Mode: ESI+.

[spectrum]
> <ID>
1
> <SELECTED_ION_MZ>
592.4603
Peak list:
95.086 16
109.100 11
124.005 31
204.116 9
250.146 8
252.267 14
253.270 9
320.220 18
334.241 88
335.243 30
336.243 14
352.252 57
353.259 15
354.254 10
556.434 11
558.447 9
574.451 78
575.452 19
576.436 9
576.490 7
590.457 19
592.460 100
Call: Mass differences fit H2O to 574.451. Tentative composition C32H66NO6S+. A better scan would help confirm this. Retention 9.8 min.
Possible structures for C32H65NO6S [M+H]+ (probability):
15% CC(C)CCCCCCCCCCCC(O)C(CS(=O)(=O)O)NC(=O)C(O)CCCCCCCCCCC(C)C
6% CCCCCCCCCCCCCCC(O)C(CS(=O)(=O)O)NC(=O)C(O)CCCCCCCCCCCCC
79% not listed

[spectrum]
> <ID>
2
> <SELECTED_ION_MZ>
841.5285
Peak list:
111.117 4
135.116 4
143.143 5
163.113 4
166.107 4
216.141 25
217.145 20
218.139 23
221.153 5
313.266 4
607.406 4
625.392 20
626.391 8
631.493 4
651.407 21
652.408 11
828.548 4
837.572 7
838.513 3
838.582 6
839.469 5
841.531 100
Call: Small ions: 163.113 C11H15O+, 111.117 C8H15+. Retention 9.5 min.

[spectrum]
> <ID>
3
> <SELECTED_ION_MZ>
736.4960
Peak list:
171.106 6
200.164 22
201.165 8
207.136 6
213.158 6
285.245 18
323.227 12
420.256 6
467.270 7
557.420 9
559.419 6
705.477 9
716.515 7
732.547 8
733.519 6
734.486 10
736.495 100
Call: Tentative composition C41H71NO8P+. A better scan would help confirm this. Retention 9.2 min.

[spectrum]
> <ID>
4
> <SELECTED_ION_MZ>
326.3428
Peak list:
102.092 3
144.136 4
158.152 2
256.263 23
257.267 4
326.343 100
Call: Ion C21H44NO+, likely [M+H]+ of C21H43NO; structure open. Class: Fatty Acyls. Retention 9.6 min.
Possible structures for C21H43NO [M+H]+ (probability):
16% amylamine-C16:0, CCCCCCCCCCCCCCCC(=O)NCCCCC
10% N-(3-methylbutyl)hexadecanamide, CCCCCCCCCCCCCCCC(=O)NCCC(C)C
6% CCCCCCCCCCCCCCCC(=O)NCC(C)CC (in silico)
68% not listed

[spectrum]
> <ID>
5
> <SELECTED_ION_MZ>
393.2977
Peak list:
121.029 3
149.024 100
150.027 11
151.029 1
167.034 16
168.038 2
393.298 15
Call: Ion C22H42NaO4+, likely [M+Na]+ of C22H42O4; structure open. Retention 10.1 min.

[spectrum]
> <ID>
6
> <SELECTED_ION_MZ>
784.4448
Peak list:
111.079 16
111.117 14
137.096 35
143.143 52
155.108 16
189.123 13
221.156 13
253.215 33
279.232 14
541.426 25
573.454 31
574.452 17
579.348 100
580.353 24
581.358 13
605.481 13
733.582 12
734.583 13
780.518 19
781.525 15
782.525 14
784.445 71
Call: Small ions: 155.108 C9H15O2+, 137.096 C9H13O+, 111.117 C8H15+. Retention 9.2 min.

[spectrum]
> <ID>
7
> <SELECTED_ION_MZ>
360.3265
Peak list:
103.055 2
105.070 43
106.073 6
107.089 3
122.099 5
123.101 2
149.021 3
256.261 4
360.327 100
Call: Composition C24H42NO+; not identified further. A better scan would help confirm this. Retention 9.5 min.

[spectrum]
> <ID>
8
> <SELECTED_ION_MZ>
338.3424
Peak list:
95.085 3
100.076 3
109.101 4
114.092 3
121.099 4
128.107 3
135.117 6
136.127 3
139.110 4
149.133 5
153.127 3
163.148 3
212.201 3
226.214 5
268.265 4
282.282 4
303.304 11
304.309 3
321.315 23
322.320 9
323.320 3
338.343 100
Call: Mass differences fit NH3 to 321.315, H2O + NH3 to 303.304. A weak lead: FA 22:1 amide, C22H43NO, [M+H]+. Retention 10.0 min.

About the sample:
Organism: Cyanobacteria
Mass spectrometer: maXis
Title: Cyanobacteria Plate 32 33 34
